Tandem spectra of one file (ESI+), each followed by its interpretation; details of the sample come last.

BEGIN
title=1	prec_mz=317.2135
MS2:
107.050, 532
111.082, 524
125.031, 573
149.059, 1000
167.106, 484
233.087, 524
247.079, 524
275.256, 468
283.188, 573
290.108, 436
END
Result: Small ions: 111.082 C7H11O+, 107.050 C7H7O+. No confident formula. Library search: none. tR 3.7 min.

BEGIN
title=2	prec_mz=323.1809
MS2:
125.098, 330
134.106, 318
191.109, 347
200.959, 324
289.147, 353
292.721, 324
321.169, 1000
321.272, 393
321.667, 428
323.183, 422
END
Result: Best ion formula, uncertain: C16H28NaO5+. This ion alone may not settle the call. Much of the strong signal is not assigned to this ion. tR 3.4 min.

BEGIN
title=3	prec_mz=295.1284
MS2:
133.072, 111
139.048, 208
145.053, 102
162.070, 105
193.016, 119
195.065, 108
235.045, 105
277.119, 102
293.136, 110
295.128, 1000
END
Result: Best ion formula, uncertain: C14H19N2O5+. This ion alone may not settle the call. tR 2.6 min.

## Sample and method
Sample origin: Homo sapiens
MS platform: maXis
Method: C18 positive ESI, maXis Q-TOF
Time: week 6.5
Treatment: common beauty products applied
Clinical group: healthy
Material: skin swab, Foot
Project: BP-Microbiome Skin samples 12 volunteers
